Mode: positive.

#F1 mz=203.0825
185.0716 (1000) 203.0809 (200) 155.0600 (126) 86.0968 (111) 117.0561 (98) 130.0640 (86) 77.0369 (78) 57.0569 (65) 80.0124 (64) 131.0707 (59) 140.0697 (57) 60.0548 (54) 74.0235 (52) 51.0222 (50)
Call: [M+H]+ of C11H10N2O2; a weak lead is Vasicinone, O=c1c2ccccc2nc2n1CCC2O or something close to it. A better scan would help confirm this. RT 3.9 min.
Peaks:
51.0222 = C4H3+
74.0235 = C2H4NO2+
80.0124 = C4H2NO+
155.0600 = C10H7N2+ (loss of CH4O2)
185.0716 = C11H9N2O+ (loss of H2O)
203.0809 = C11H11N2O2+ (precursor)
Possible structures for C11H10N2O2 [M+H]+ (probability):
0.35 Vasicinone, O=c1c2ccccc2nc2n1CCC2O
0.04 2-amino-3-pyrrol-1-ylbenzoic acid, Nc1c(C(=O)O)cccc1-n1cccc1
0.61 none of these

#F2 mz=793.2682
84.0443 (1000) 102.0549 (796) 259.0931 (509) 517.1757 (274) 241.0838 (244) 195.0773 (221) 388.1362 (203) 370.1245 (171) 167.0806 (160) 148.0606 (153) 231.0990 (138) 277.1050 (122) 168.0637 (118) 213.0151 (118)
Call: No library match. No confident formula. By mass alone: 102.0549 C4H8NO2+, 84.0443 C4H6NO+. RT 3.9 min.

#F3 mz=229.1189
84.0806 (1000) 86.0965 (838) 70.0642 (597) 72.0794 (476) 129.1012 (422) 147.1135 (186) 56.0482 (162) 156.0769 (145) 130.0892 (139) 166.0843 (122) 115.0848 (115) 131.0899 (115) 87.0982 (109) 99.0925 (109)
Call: Ion formula C10H17N2O4+; adduct and structure open. A better scan would help confirm this. RT 3.9 min.

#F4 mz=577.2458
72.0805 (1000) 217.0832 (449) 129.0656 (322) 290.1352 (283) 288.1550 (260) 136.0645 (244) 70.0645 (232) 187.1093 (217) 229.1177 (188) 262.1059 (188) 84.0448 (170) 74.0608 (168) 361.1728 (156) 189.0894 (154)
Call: Likely formula C22H36N6O12 ([M+H]+, ion C22H37N6O12+). A better scan would help confirm this. RT 3.9 min.
Peaks:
70.0645 = C4H8N+
72.0805 = C4H10N+
74.0608 = C3H8NO+
84.0448 = C4H6NO+
129.0656 = C5H9N2O2+
189.0894 = C8H9N6+
288.1550 = C12H22N3O5+
290.1352 = C11H20N3O6+

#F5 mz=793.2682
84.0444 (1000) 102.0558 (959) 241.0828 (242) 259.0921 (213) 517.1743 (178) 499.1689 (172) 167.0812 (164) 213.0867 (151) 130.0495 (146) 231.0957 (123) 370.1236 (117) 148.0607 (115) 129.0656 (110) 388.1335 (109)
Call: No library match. No confident formula. By mass alone: 130.0495 C5H8NO3+, 129.0656 C5H9N2O2+, 102.0558 C4H8NO2+, 84.0444 C4H6NO+. RT 3.9 min.

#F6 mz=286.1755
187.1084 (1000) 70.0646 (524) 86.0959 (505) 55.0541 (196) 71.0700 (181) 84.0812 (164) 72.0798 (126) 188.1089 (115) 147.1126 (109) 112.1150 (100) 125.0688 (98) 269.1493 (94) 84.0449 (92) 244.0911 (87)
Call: Likely formula C13H23N3O4 ([M+H]+, ion C13H24N3O4+). Class: Carboxylic acids and derivatives. RT 3.9 min.
Peaks:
55.0541 = C4H7+
70.0646 = C4H8N+
84.0449 = C4H6NO+
84.0812 = C5H10N+
86.0959 = C5H12N+
147.1126 = C6H15N2O2+
187.1084 = C8H15N2O3+ (loss of C5H9NO)
269.1493 = C13H21N2O4+ (loss of NH3)
Possible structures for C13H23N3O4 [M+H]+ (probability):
0.10 Leu-Pro-Gly, CC(C)CC(N)C(=O)N1CCCC1C(=O)NCC(=O)O
0.09 Val-Pro-Ala, CC(NC(=O)C1CCCN1C(=O)C(N)C(C)C)C(=O)O
0.06 Ile-Pro-Gly, CCC(C)C(N)C(=O)N1CCCC1C(=O)NCC(=O)O
0.03 COC(=O)CNC(=O)C1CCCN1C(=O)C(N)C(C)C (in silico)
0.72 none of these

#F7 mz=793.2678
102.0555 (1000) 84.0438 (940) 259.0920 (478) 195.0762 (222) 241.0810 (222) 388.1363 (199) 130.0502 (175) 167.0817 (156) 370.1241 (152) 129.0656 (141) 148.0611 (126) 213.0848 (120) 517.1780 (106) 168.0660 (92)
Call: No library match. No confident formula. By mass alone: 168.0660 C8H10NO3+, 130.0502 C5H8NO3+, 129.0656 C5H9N2O2+, 102.0555 C4H8NO2+, 84.0438 C4H6NO+. RT 3.9 min.

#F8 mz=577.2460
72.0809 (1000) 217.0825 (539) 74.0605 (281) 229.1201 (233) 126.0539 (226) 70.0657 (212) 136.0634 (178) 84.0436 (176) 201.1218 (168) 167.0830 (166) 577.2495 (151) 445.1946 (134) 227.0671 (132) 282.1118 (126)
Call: Likely formula C22H36N6O12 ([M+H]+, ion C22H37N6O12+). A better scan would help confirm this. RT 3.9 min.
Peaks:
70.0657 = C4H8N+
72.0809 = C4H10N+
74.0605 = C3H8NO+
84.0436 = C4H6NO+
126.0539 = C4H6N4O+•
136.0634 = C7H8N2O+•
229.1201 = C11H13N6+
445.1946 = C18H29N4O9+
577.2495 = C22H37N6O12+ (precursor)

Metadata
Source: Pseudomonas aeruginosa
Mass spectrometer: timsTOF Pro
Time: grown to OD600 about 2
Extract: methanol
Material: bacterial cell pellet
Strain: isolate F2224
Medium: LB medium
Method: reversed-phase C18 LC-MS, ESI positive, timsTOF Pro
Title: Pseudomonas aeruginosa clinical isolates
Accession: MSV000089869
